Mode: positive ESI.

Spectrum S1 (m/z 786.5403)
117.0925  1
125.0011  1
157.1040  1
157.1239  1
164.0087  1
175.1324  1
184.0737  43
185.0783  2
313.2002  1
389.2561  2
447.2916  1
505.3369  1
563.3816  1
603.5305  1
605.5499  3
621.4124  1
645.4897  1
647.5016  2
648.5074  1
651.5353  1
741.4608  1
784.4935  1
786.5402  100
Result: Ion formula probably C46H77NO7P+. This scan alone may not settle the call. RT = 606 s.
Fragment ions: 184.0737 = C5H15NO4P+ | 605.5499 = C39H73O4+ | 786.5402 = C46H77NO7P+ precursor

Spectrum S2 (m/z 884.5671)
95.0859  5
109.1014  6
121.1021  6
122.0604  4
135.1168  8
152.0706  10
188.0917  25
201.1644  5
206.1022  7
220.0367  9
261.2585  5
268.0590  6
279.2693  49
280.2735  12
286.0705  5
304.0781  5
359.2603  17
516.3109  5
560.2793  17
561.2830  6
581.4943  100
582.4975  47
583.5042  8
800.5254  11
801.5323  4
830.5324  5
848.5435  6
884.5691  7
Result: Likely formula C47H82NO12P ([M+H]+, ion C47H83NO12P+). RT = 617 s.
Possible structures for C47H82NO12P [M+H]+ (probability): 17% CCC=CCC=CCC=CCC=CCC=CCCCC(=O)OC(COC=CCCCCCCCCCCCCCC)COP(=O)(O)OCCNCC1(O)OCC(O)C(O)C1O (in silico) | 83% something else
Fragment ions: 95.0859 = C7H11+ | 109.1014 = C8H13+ | 121.1021 = C9H13+ | 122.0604 = C7H8NO+ | 135.1168 = C10H15+ | 152.0706 = C8H10NO2+ | 188.0917 = C8H14NO4+ | 201.1644 = C15H21+ | 206.1022 = C8H16NO5+ | 220.0367 = C7H11NO5P+ | 261.2585 = C19H33+ | 279.2693 = C19H35O+ | 516.3109 = C26H47NO7P+ | 560.2793 = C23H47NO12P+ | 801.5323 = C43H78O11P+ loss of C4H5NO | 830.5324 = C47H77NO9P+ loss of 3 H2O | 848.5435 = C47H79NO10P+ loss of 2 H2O | 884.5691 = C47H83NO12P+ precursor

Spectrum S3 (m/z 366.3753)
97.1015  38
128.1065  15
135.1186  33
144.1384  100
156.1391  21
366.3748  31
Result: Likely the lipid FA 24:1 amide (C24H47NO, [M+H]+). This scan alone may not settle the call. RT = 619 s.
Fragment ions: 97.1015 = C7H13+ | 128.1065 = C7H14NO+ | 144.1384 = C8H18NO+ | 156.1391 = C9H18NO+ | 366.3748 = C24H48NO+ precursor

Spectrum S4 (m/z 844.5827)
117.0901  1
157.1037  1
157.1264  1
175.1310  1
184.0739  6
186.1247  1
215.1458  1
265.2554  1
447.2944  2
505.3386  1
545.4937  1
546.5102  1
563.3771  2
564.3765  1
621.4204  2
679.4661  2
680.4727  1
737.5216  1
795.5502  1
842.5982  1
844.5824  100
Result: Ion formula probably C47H84NNaO8P+. Another ion of the same compound would help confirm this. RT = 632 s.
Fragment ions: 117.0901 = C6H13O2+ | 186.1247 = C11H17NNa+ | 680.4727 = C40H68NNaO4P+ | 844.5824 = C47H84NNaO8P+ precursor

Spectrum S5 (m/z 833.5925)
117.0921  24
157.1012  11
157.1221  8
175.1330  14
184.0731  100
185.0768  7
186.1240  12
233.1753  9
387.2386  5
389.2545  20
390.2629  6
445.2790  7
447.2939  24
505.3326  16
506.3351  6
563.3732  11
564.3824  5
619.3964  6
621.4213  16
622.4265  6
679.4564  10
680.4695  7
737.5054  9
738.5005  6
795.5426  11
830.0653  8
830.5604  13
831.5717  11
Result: By mass alone: 157.1012 C12H13+, 117.0921 C6H13O2+. RT = 633 s

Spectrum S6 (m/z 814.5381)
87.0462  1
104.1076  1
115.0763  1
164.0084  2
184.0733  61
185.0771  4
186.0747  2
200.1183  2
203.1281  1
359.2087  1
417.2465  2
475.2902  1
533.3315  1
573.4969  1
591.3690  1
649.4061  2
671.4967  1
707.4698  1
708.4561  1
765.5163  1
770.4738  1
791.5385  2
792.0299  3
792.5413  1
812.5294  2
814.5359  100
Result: Composition C47H77NO8P+; not identified further. This scan alone may not settle the call. RT = 635 s.
Fragment ions: 184.0733 = C5H15NO4P+ | 814.5359 = C47H77NO8P+ precursor

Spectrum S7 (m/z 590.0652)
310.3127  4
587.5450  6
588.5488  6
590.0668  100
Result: Likely inorganic or metal-containing ion. This scan alone may not settle the call. RT = 643 s

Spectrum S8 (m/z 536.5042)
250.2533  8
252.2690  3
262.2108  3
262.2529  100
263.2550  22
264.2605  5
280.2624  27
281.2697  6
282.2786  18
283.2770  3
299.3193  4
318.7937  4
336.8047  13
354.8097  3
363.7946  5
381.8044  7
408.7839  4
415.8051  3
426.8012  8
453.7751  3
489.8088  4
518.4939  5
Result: A weak lead: Cer 34:2;O2, C34H65NO3, [M+H]+. RT = 652 s.
Fragment ions: 250.2533 = C17H32N+ | 262.2529 = C18H32N+ | 280.2624 = C18H34NO+ | 282.2786 = C18H36NO+ | 518.4939 = C34H64NO2+ loss of H2O

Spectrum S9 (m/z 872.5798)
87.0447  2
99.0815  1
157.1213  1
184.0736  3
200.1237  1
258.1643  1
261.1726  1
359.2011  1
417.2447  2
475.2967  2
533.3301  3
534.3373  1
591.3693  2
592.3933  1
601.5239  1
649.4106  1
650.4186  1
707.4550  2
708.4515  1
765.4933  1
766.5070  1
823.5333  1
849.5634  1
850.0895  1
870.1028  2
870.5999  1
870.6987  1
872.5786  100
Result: By mass alone: 99.0815 C6H11O+, 87.0447 C4H7O2+. RT = 655 s

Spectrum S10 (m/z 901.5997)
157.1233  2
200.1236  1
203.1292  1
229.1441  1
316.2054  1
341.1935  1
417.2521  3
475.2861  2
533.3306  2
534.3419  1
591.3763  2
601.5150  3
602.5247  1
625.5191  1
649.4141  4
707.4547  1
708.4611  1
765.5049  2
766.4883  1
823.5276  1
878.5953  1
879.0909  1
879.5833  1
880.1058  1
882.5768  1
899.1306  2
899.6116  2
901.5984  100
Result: By mass alone: 157.1233 C9H17O2+. RT = 667 s

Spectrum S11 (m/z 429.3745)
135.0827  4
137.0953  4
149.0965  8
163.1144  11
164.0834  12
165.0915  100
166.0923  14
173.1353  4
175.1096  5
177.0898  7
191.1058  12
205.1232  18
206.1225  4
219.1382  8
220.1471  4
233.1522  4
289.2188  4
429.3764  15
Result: Likely formula C29H48O2 ([M+H]+, ion C29H49O2+). Likely class: Prenol lipids. RT = 668 s.
Possible structures for C29H48O2 [M+H]+ (probability): 30% C=C(C)CCCC(C)CCCC(C)CCCC1(C)CCc2c(C)c(O)c(C)c(C)c2O1 | 3% C=C(C)C(CCC(C)CCCC(C)C)CCC1(C)CCc2c(C)c(O)c(C)c(C)c2O1 | 67% something else
Fragment ions: 137.0953 = C9H13O+ | 149.0965 = C10H13O+ | 165.0915 = C10H13O2+ | 177.0898 = C11H13O2+ | 191.1058 = C12H15O2+ | 205.1232 = C13H17O2+ | 219.1382 = C14H19O2+ | 233.1522 = C15H21O2+ | 429.3764 = C29H49O2+ precursor

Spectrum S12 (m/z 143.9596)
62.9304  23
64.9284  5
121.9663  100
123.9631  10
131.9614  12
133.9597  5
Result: Likely inorganic or metal-containing ion. RT = 679 s

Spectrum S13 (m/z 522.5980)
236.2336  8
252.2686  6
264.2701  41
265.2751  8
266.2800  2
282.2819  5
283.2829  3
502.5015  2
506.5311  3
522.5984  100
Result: Ion formula probably C36H76N+. RT = 681 s

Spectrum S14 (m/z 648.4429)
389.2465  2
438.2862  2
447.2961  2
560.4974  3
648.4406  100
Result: Ion formula probably C39H63NNaO3S+. This scan alone may not settle the call. RT = 682 s.
Fragment ions: 438.2862 = C28H40NOS+ | 447.2961 = C27H43O3S+ | 648.4406 = C39H63NNaO3S+ precursor

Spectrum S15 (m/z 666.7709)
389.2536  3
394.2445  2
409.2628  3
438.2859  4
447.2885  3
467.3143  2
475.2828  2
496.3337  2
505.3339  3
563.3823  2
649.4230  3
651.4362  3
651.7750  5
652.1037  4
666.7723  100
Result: Likely inorganic or metal-containing ion. This scan alone may not settle the call. RT = 703 s

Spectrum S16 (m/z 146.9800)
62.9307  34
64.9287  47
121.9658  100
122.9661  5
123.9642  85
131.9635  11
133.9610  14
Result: Likely inorganic or metal-containing ion. RT = 704 s

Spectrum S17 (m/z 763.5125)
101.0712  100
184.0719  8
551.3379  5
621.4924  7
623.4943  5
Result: Ion formula probably C41H74NNaO8P+. What was isolated is the M+1 isotope of that ion. RT = 706 s

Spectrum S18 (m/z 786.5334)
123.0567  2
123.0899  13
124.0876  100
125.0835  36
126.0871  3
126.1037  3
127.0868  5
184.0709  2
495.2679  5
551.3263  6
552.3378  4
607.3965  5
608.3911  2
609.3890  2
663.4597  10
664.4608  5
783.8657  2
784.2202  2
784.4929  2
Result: Ion formula probably C42H77NO10P+. Likely class: Glycerophospholipids. This scan alone may not settle the call. RT = 710 s.
Fragment ions: 495.2679 = C23H44O9P+ | 607.3965 = C31H60O9P+ | 663.4597 = C35H68O9P+

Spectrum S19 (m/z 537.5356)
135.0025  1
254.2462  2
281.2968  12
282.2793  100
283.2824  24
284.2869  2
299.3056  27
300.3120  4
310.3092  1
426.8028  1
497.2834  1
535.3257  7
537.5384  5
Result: Tentatively N-[2-(hexadecanoylamino)ethyl]hexadecanamide, CCCCCCCCCCCCCCCC(=O)NCCNC(=O)CCCCCCCCCCCCCCC or a related isomer (C34H68N2O2, [M+H]+). Likely class: Fatty Acyls. RT = 716 s.
Possible structures for C34H68N2O2 [M+H]+ (probability): 68% N-[2-(hexadecanoylamino)ethyl]hexadecanamide, CCCCCCCCCCCCCCCC(=O)NCCNC(=O)CCCCCCCCCCCCCCC | 32% something else
Fragment ions: 281.2968 = C18H37N2+ | 282.2793 = C18H36NO+ | 299.3056 = C18H39N2O+ | 537.5384 = C34H69N2O2+ precursor

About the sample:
Source given for the study: food metagenome
MS platform: maXis
Extract: ethanol
Method: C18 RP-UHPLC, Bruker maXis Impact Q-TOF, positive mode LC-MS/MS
Material: food and beverage
Study: Global Foodomics dataset 3500
Repository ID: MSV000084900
